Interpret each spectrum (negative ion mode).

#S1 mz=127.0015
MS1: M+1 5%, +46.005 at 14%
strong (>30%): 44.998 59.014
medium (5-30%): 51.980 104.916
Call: Likely salt cluster ion: C3H4O4Na-. This scan alone may not settle the call. Retention 6.5 min. Collision energy 77.

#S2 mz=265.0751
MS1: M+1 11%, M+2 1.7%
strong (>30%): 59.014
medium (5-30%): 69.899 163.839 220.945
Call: Ion C10H17O6S-, likely [M-H]- of C10H18O6S; structure open. This scan alone may not settle the call. Retention 6.4 min. Collision energy 77.

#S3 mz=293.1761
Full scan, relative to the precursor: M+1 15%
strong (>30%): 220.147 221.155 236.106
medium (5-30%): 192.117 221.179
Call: Tentative formulas, best first: C17H25O4- (score 0.87, explains 79%). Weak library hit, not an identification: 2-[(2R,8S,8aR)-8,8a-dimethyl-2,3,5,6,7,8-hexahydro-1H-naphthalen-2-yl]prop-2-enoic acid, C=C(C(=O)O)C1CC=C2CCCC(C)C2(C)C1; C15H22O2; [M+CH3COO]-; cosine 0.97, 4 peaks. Retention 6.4 min. Collision energy 77.

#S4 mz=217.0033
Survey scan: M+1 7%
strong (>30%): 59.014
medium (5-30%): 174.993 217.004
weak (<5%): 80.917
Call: Neutral losses: C2H2O to 174.993. Tentative formulas, best first: C4H11O6P2- (score 0.28, explains 84%); C5H5N4O4S- (score 0.08, explains 84%). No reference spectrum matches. Retention 6.4 min. Collision energy 77.

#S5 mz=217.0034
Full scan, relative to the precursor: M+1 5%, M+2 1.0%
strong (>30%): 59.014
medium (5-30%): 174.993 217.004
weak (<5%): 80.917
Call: Neutral losses: C2H2O to 174.993. Tentative formulas, best first: C4H11O6P2- (score 0.35, explains 82%). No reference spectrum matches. Retention 6.5 min. Collision energy 77.

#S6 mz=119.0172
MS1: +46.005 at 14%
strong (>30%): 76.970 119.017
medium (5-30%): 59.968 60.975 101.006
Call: Neutral losses: H2O to 101.006, C3H6 to 76.970. Assigned ions: 101.006 C4H5OS-, 76.970 CHO2S-, 60.975 CHOS-. Ion formula probably C4H7O2S-. Likely class: Sulfonyls. Retention 6.5 min. Collision energy 77.

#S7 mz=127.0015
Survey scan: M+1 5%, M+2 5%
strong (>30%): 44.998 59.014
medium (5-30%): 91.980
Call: Likely salt cluster ion: C3H4O4Na-. This scan alone may not settle the call. Retention 6.6 min. Collision energy 77.

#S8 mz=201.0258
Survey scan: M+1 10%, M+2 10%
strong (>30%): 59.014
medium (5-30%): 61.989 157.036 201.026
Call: Tentative formulas, best first: C5H13O4S2- (score 0.16, explains 54%). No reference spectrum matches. Retention 6.5 min. Collision energy 77.

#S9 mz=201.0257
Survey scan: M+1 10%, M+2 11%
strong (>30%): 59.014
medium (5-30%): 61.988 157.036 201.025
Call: Tentative formulas, best first: C5H13O4S2- (score 0.11, explains 57%). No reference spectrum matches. Retention 6.6 min. Collision energy 77.

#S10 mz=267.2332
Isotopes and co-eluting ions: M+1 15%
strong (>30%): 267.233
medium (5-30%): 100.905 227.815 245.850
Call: Ion formula probably C17H31O2-. Retention 6.6 min. Collision energy 77.

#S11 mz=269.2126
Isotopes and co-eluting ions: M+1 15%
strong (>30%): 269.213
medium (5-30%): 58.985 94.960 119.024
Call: Ion formula probably C16H29O3-. Retention 6.5 min. Collision energy 77.

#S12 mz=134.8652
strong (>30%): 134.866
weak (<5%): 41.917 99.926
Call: Likely inorganic or metal-containing ion. This scan alone may not settle the call. The spectrum may be mixed. Retention 6.5 min. Collision energy 77.

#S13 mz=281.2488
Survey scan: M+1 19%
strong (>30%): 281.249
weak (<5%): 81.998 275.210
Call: The ion is C18H33O2-. This scan alone may not settle the call. Retention 6.4 min. Collision energy 77.

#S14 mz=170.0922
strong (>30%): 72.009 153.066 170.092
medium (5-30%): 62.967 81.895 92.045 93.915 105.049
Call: Neutral losses: NH3 to 153.066, C6H6 to 92.045. No formula scored well. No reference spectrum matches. Retention 6.5 min. Collision energy 77.

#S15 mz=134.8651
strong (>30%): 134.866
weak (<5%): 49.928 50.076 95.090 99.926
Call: Likely inorganic or metal-containing ion. This scan alone may not settle the call. The spectrum may be mixed. Retention 6.4 min. Collision energy 77.

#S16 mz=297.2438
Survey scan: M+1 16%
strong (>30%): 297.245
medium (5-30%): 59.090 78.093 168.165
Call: The ion is C18H33O3-. Retention 6.4 min. Collision energy 77.

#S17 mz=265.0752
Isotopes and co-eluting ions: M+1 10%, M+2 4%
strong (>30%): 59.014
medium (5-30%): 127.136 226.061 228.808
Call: Ion formula probably C10H17O6S-. Retention 6.5 min. Collision energy 77.

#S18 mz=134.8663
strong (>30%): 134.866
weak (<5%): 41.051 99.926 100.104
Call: Likely inorganic or metal-containing ion. This scan alone may not settle the call. The spectrum may be mixed. Retention 6.4 min. Collision energy 77.

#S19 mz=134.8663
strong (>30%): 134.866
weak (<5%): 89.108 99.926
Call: Likely inorganic or metal-containing ion. This scan alone may not settle the call. The spectrum may be mixed. Retention 6.5 min. Collision energy 77.

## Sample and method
Source: Escherichia coli
MS platform: Thermo Orbitrap Exploris 240
Dose: 4x MIC
Strain: clinical isolate
Time: 4 h
Material: bacterial cell pellet
Dataset: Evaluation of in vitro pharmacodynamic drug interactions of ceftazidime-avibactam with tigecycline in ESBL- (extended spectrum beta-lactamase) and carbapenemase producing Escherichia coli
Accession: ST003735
